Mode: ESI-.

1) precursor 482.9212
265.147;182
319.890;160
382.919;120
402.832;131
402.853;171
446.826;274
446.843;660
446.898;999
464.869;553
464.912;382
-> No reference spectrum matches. No confident formula. Losses from the precursor: H2O to 464.912, 2 H2O to 446.898. Elutes at 10.1 min. CE 30.

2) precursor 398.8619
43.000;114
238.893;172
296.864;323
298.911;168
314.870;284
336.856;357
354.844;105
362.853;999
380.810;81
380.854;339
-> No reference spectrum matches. No confident formula. Losses from the precursor: H2O to 380.854. Elutes at 9.8 min. CE 30.

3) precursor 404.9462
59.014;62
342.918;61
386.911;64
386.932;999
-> Likely inorganic or metal-containing ion. Elutes at 10.0 min. CE 30.

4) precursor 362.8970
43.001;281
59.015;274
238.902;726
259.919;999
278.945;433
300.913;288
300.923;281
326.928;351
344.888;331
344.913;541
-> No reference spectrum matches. No confident formula. Losses from the precursor: H2O to 344.888. Small ions: 59.015 C2H3O2-. Elutes at 10.0 min. CE 30.

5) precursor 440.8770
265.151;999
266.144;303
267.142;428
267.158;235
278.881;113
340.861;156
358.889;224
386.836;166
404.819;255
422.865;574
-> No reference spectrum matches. No confident formula. Losses from the precursor: H2O to 422.865. Elutes at 9.8 min. CE 30.

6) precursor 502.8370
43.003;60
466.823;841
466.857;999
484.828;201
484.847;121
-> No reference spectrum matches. No confident formula. Losses from the precursor: H2O to 484.828, HCl to 466.857. Elutes at 9.9 min. CE 30.

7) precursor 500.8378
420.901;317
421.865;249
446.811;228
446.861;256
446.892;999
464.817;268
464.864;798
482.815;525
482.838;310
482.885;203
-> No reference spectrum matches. No confident formula. Losses from the precursor: HCl to 464.864, 2 H2O to 464.817, 3 H2O to 446.811. Elutes at 10.0 min. CE 30.

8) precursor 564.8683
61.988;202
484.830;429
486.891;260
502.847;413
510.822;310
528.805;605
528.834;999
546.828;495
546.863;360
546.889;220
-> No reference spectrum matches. No confident formula. Losses from the precursor: H2O to 546.863. The spectrum may be mixed. Elutes at 9.9 min. CE 30.

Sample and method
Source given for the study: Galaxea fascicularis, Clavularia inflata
Mass spectrometer: ABI Sciex 6600 TripleTOF
This injection: time: 72 h; material: whole coral holobiont; treatment: control (27 °C); method: HILIC, negative mode; chromatography: HILIC; ACQUITY UPLC BEH Amide (100 x 2.1mm,1.7um)
Study: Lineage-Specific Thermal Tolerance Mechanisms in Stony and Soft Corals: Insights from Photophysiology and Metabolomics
